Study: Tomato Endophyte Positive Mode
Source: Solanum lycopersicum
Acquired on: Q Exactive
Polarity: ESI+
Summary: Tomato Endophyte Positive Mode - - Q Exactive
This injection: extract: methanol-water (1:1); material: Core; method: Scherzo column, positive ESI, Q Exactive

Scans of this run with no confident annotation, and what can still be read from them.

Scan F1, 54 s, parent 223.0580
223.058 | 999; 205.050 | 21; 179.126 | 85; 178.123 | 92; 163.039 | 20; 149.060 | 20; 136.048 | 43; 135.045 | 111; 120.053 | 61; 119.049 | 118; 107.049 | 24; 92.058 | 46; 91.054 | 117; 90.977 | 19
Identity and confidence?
Composition C9H12NaO5+; not identified further. Another ion of the same compound would help confirm this.

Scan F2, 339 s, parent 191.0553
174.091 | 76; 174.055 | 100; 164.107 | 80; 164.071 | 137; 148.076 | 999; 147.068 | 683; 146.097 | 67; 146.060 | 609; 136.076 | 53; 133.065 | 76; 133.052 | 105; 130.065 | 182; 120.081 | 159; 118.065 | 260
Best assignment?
By mass alone: 136.076 C8H10NO+, 120.081 C8H10N+. Often a marker: 120.081 (phenylalanine immonium); isomers are possible. No confident formula. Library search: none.

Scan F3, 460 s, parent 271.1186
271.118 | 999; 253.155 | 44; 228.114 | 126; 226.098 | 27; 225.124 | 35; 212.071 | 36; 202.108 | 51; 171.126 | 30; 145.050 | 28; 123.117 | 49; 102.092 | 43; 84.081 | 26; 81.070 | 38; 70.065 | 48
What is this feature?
Mass differences fit HNCO to 228.114, CH3NO to 226.098. By mass alone: 123.117 C9H15+, 102.092 C5H12NO+, 70.065 C4H8N+. Often a marker: 70.065 (proline immonium); isomers are possible. No confident formula. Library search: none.

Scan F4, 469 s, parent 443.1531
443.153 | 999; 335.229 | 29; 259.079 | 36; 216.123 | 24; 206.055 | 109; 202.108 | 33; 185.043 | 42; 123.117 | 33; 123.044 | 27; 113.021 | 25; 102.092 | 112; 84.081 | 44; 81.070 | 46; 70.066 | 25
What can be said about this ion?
By mass alone: 102.092 C5H12NO+, 84.081 C5H10N+, 81.070 C6H9+. Often a marker: 84.081 (lysine or pipecolate immonium); isomers are possible. No confident formula. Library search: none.

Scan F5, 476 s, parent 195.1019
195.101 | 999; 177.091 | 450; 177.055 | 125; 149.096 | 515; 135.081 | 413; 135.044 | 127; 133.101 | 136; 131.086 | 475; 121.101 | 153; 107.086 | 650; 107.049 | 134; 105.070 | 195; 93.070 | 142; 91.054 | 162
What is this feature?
Mass differences fit H2O to 177.091, CH2O2 to 149.096, C2H4O2 to 135.081, CH2O2 + H2O to 131.086. By mass alone: 149.096 C10H13O+, 131.086 C10H11+, 107.086 C8H11+. No confident formula. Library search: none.

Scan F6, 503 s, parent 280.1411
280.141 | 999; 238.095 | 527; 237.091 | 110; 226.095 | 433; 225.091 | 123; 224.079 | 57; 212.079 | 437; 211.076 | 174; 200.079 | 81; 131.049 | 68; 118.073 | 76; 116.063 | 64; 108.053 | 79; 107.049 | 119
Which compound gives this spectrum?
Mass differences fit C3H6 to 238.095, C4H8 to 224.079, C5H8 to 212.079. Tentative composition C19H19O2+. What was isolated is the M+1 isotope of that ion.

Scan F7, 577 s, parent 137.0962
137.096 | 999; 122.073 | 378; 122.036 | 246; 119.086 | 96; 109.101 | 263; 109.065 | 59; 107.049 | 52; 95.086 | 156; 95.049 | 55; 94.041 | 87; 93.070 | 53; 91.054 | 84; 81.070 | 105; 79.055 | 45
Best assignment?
Mass differences fit H2O to 119.086, CO to 109.101, C2H2O to 95.086, C2H6O to 91.054. Likely formula C9H12O ([M+H]+, ion C9H13O+).
Structure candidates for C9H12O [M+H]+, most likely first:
- 2,4,4-trimethylcyclohexa-2,5-dien-1-one, CC1=CC(C)(C)C=CC1=O: 11%
- 2,3,6-Trimethylphenol, Cc1ccc(C)c(O)c1C: 11%
- 2,3,5-trimethylphenol, Cc1cc(C)c(C)c(O)c1: 9%
- 2,3,4-trimethylcyclohexa-2,5-dien-1-one, CC1=C(C)C(C)C=CC1=O: 6%
- 3,4,5-trimethylphenol, Cc1cc(O)cc(C)c1C: 6%
- not listed: 57%

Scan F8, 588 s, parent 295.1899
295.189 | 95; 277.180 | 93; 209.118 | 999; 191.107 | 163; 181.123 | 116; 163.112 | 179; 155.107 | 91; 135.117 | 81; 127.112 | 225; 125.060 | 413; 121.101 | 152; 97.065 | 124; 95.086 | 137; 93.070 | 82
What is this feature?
Likely formula C17H26O4 ([M+H]+, ion C17H27O4+).

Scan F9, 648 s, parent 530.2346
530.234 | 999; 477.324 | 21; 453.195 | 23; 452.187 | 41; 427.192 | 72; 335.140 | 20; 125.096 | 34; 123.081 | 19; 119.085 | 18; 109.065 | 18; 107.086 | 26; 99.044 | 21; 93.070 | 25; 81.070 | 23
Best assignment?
Mass differences fit C6H6 to 452.187. By mass alone: 125.096 C8H13O+, 107.086 C8H11+, 93.070 C7H9+. Tentative formulas, best first: C23H36N3O11+, score 0.49. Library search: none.

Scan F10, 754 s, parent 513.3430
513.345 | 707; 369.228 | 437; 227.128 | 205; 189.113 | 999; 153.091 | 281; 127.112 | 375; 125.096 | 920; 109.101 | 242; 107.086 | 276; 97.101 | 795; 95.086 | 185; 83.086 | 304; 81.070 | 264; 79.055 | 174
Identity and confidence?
Tentative composition C28H49O8+. Another ion of the same compound would help confirm this.

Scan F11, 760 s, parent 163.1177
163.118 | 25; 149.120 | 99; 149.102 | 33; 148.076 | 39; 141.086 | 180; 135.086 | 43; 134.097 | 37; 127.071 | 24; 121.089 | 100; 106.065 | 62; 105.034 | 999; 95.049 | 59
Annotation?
No confident formula. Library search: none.

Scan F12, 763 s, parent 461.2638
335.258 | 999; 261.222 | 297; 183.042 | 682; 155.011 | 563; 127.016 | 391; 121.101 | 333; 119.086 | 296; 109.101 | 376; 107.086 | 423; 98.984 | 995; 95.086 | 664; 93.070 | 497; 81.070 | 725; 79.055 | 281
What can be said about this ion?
By mass alone: 95.086 C7H11+, 93.070 C7H9+, 81.070 C6H9+. Tentative formulas, best first: C21H43NaO7P+, score 0.38. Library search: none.

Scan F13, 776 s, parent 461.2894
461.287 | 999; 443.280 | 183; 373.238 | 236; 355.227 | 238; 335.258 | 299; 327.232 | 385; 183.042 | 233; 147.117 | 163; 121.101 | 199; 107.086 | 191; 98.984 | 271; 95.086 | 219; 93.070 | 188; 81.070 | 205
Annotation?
Mass differences fit H2O to 443.280. By mass alone: 121.101 C9H13+, 95.086 C7H11+, 81.070 C6H9+. No confident formula. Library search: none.

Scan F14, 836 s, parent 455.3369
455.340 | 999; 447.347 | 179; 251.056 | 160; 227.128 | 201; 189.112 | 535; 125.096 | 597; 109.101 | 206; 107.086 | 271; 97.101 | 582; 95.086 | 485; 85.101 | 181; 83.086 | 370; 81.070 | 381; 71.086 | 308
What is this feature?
By mass alone: 125.096 C8H13O+, 97.101 C7H13+, 95.086 C7H11+. Tentative formulas, best first: C26H47O6+, score 0.80. If right, neutral C26H46O6, [M+H]+. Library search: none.

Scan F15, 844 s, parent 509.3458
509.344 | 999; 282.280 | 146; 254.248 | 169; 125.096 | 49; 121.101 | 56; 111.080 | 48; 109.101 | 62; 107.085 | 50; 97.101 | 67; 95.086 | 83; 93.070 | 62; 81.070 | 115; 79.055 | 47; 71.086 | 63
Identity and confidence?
By mass alone: 97.101 C7H13+, 95.086 C7H11+, 81.070 C6H9+. No confident formula. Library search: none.

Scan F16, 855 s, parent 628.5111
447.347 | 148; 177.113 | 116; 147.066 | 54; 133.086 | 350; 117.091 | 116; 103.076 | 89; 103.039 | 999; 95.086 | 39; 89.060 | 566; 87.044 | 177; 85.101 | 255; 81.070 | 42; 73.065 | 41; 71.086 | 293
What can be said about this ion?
By mass alone: 133.086 C6H13O3+, 103.039 C4H7O3+, 89.060 C4H9O2+. Often a marker: 133.086 (polyethylene glycol unit), 89.060 (polyethylene glycol unit); isomers are possible. No confident formula. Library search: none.

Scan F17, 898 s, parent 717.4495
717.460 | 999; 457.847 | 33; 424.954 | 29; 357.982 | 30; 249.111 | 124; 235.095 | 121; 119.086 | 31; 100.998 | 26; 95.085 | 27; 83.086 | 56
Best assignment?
By mass alone: 95.085 C7H11+, 83.086 C6H11+. No confident formula. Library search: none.
